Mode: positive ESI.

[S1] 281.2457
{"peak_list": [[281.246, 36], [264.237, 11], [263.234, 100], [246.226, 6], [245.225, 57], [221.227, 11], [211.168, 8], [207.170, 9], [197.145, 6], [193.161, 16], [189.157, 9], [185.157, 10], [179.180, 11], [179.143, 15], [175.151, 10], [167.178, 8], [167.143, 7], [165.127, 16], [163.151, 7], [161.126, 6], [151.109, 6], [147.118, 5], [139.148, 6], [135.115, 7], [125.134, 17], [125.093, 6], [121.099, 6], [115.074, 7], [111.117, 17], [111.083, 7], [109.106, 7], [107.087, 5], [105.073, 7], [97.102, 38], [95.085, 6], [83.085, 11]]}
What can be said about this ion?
Ion C18H33O2+, likely [M+H]+ of C18H32O2; structure open. Class: Fatty Acyls. Confidence 0.80. RT 6.2 min.
Assigned peaks: 83.085: C6H11+ (C12H22O2 lost); 95.085: C7H11+ (C11H22O2 lost); 97.102: C7H13+ (C11H20O2 lost); 107.087: C8H11+ (C10H22O2 lost); 111.117: C8H15+ (C10H18O2 lost); 115.074: C6H11O2+ (C12H22 lost); 121.099: C9H13+ (C9H20O2 lost); 125.134: C9H17+ (C9H16O2 lost); 135.115: C10H15+ (C8H18O2 lost); 139.148: C10H19+ (C8H14O2 lost); 147.118: C11H15+ (C7H18O2 lost); 165.127: C11H17O+ (C7H16O lost); 167.143: C11H19O+ (C7H14O lost); 167.178: C12H23+ (C6H10O2 lost); 179.143: C12H19O+ (C6H14O lost); 179.180: C13H23+ (C5H10O2 lost); 211.168: C13H23O2+ (C5H10 lost); 221.227: C16H29+ (C2H4O2 lost); 245.225: C18H29+ (2 H2O lost); 281.246: C18H33O2+ precursor

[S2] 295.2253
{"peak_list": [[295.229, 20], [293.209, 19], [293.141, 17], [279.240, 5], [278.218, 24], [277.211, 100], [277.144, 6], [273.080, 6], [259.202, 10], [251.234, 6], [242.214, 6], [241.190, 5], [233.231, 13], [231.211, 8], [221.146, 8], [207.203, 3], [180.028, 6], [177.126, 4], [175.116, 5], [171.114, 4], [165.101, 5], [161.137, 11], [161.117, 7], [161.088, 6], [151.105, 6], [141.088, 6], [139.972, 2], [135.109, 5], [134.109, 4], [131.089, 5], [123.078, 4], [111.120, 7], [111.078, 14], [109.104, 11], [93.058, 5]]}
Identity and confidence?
Ion C18H31O3+, likely [M+H]+ of C18H30O3; structure open. RT 6.2 min.

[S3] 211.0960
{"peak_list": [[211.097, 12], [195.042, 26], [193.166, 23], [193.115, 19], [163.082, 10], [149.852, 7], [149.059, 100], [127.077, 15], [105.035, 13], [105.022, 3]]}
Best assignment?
Tentatively 2-(2-Hydroxyethoxy)ethyl benzoate, O=C(OCCOCCO)c1ccccc1 (C11H14O4, [M+H]+). Confidence 0.65. RT 6.2 min.
Assigned peaks: 105.035: C7H5O+ (C4H10O3 lost); 127.077: C7H11O2+ (C4H4O2 lost); 149.059: C9H9O2+ (C2H6O2 lost); 211.097: C11H15O4+ precursor
Possible structures for C11H14O4 [M+H]+ (probability): 2-(2-Hydroxyethoxy)ethyl benzoate, O=C(OCCOCCO)c1ccccc1: 0.65; none of these: 0.35

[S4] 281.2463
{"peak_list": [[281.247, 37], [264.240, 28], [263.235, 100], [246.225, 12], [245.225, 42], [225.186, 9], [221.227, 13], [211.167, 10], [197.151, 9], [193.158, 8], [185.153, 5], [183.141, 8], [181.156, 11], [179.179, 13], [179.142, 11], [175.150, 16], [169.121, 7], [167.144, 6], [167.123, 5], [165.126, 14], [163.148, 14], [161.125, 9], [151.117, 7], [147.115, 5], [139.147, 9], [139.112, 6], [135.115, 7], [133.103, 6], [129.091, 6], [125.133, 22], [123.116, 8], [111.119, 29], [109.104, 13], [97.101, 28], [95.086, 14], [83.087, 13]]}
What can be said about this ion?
Ion C18H33O2+, likely [M+H]+ of C18H32O2; structure open. Confidence 0.81. RT 6.2 min.
Assigned peaks: 83.087: C6H11+ (C12H22O2 lost); 95.086: C7H11+ (C11H22O2 lost); 97.101: C7H13+ (C11H20O2 lost); 111.119: C8H15+ (C10H18O2 lost); 123.116: C9H15+ (C9H18O2 lost); 125.133: C9H17+ (C9H16O2 lost); 129.091: C7H13O2+ (C11H20 lost); 133.103: C10H13+ (C8H20O2 lost); 139.112: C9H15O+ (C9H18O lost); 139.147: C10H19+ (C8H14O2 lost); 147.115: C11H15+ (C7H18O2 lost); 163.148: C12H19+ (C6H14O2 lost); 165.126: C11H17O+ (C7H16O lost); 167.144: C11H19O+ (C7H14O lost); 169.121: C10H17O2+ (C8H16 lost); 179.142: C12H19O+ (C6H14O lost); 179.179: C13H23+ (C5H10O2 lost); 185.153: C11H21O2+ (C7H12 lost); 193.158: C13H21O+ (C5H12O lost); 197.151: C12H21O2+ (C6H12 lost); 211.167: C13H23O2+ (C5H10 lost); 221.227: C16H29+ (C2H4O2 lost); 225.186: C14H25O2+ (C4H8 lost); 245.225: C18H29+ (2 H2O lost); 263.235: C18H31O+ (H2O lost); 281.247: C18H33O2+ precursor

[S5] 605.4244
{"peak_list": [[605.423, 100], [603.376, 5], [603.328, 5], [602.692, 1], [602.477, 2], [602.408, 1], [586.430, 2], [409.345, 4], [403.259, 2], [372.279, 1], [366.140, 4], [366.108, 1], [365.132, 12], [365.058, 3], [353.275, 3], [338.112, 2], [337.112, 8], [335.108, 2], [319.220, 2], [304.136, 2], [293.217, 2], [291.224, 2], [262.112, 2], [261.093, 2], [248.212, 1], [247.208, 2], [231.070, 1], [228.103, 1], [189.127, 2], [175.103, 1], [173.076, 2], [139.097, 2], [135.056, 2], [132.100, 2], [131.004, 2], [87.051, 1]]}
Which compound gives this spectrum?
No formula scored well. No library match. RT 6.3 min.

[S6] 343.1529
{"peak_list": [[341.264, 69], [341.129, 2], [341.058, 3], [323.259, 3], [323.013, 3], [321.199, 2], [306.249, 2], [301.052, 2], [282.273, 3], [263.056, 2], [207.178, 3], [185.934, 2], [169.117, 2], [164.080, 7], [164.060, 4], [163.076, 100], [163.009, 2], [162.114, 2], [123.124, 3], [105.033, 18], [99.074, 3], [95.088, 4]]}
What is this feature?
Tentatively Di(propylene glycol) dibenzoate, CC(COCC(C)OC(=O)c1ccccc1)OC(=O)c1ccccc1 (C20H22O5, [M+H]+). Confidence 0.55. RT 6.3 min.
Assigned peaks: 105.033: C7H5O+; 163.076: C10H11O2+ (C10H12O3 lost)
Possible structures for C20H22O5 [M+H]+ (probability): Di(propylene glycol) dibenzoate, CC(COCC(C)OC(=O)c1ccccc1)OC(=O)c1ccccc1: 0.55; 2-(2-benzoyloxypropoxy)propyl benzoate, CC(COC(=O)c1ccccc1)OCC(C)OC(=O)c1ccccc1: 0.09; 3-(3-benzoyloxypropoxy)propyl benzoate, O=C(OCCCOCCCOC(=O)c1ccccc1)c1ccccc1: 0.05; none of these: 0.31

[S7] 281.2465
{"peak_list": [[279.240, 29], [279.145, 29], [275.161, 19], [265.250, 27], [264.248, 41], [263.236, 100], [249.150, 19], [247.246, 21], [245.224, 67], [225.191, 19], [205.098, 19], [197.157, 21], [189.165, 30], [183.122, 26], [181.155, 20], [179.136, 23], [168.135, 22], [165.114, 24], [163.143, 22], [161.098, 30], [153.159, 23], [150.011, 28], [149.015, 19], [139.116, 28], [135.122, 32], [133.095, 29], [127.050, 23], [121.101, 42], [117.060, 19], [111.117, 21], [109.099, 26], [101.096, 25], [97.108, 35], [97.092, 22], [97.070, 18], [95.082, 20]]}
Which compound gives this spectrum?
Losses from the precursor: H2O to 263.236, 2 H2O to 245.224. Tentative formulas, best first: C18H33O2+, score 0.78. If right, neutral C18H32O2, [M+H]+. Under C18H33O2+: main product ions: 263.236 C18H31O+, 245.224 C18H29+, 121.101 C9H13+, 111.117 C8H15+, 101.096 C6H13O+. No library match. RT 6.3 min.

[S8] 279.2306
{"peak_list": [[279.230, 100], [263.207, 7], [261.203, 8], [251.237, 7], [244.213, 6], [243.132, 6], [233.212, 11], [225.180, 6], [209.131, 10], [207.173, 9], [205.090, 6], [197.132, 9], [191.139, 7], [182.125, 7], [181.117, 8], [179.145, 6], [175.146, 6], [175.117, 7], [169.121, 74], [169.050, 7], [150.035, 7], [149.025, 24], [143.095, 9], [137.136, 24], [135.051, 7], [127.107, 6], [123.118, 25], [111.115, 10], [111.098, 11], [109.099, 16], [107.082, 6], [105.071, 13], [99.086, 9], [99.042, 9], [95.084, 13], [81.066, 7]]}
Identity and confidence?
Tentative composition C18H31O2+. RT 6.3 min.

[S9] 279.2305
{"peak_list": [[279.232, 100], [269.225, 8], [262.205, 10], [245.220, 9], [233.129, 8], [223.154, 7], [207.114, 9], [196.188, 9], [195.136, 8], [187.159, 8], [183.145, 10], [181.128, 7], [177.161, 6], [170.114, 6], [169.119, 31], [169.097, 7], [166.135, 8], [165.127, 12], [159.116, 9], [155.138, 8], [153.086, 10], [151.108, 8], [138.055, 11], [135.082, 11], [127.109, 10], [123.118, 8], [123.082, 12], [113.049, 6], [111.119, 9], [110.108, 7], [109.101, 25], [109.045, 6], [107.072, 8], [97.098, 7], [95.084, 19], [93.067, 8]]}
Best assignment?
Tentative composition C18H31O2+. This scan alone may not settle the call. RT 6.3 min.

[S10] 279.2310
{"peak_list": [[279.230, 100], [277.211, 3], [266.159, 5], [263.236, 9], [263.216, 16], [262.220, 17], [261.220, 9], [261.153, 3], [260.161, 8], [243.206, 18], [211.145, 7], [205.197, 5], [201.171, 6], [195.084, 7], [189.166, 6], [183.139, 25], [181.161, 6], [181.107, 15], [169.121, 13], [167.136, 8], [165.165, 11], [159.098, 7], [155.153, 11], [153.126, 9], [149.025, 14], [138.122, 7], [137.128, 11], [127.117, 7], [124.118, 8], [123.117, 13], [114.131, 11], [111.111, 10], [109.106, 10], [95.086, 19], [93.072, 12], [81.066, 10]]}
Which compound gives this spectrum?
Tentative composition C18H31O2+. RT 6.4 min.

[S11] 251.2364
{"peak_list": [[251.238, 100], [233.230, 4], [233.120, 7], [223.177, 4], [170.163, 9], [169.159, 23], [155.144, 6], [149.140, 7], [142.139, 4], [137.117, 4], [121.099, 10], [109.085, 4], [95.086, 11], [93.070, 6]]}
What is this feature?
The ion is C17H31O+. RT 6.4 min.

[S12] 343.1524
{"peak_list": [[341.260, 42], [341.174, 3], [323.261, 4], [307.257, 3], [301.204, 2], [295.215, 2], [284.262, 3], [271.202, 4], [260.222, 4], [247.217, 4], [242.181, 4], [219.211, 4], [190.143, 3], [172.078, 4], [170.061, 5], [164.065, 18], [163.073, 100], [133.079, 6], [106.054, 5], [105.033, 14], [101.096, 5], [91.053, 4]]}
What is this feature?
Tentative composition C20H23O5+. Some main peaks are unassigned, so the spectrum may be mixed. RT 6.4 min.

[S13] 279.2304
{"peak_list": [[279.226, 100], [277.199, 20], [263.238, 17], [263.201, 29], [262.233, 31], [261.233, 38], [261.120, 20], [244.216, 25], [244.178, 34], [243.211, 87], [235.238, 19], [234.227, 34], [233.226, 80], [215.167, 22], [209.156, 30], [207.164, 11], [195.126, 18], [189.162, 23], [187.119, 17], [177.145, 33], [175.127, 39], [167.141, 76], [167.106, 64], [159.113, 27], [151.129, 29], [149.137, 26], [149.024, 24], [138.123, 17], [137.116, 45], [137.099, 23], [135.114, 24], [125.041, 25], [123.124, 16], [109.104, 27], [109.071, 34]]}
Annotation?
Losses from the precursor: 2 H2O to 243.211, CH2O2 to 233.226. Tentative formulas, best first: C18H31O2+, score 0.44. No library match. RT 6.5 min.

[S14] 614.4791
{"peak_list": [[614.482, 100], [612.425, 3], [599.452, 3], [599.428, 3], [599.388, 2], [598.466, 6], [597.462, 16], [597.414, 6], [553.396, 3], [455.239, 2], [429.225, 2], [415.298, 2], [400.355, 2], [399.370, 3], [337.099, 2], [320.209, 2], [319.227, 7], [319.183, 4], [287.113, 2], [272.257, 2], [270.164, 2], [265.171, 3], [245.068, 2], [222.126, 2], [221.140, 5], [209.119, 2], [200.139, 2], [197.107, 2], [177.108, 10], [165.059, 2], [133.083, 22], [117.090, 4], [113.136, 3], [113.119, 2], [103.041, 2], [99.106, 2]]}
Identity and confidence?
Tentative composition C31H68NO10+. This scan alone may not settle the call. RT 6.5 min.

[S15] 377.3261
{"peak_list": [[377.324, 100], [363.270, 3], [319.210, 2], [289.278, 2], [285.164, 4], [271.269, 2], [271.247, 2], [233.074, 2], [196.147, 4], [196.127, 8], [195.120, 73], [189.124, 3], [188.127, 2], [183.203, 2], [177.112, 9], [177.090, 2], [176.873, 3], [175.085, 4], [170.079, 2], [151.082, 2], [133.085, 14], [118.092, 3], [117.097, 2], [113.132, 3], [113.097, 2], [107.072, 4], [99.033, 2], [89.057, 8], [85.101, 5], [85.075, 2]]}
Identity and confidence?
The ion is C21H45O5+. This scan alone may not settle the call. RT 6.6 min.

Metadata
Source given for the study: environmental samples
MS platform: maXis
Study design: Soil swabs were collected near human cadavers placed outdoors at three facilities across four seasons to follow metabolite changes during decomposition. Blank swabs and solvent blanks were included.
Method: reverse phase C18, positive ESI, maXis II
Material: soil swab near human cadaver
Treatment: cadaver decomposition
Setting: semi-arid steppe facility
Data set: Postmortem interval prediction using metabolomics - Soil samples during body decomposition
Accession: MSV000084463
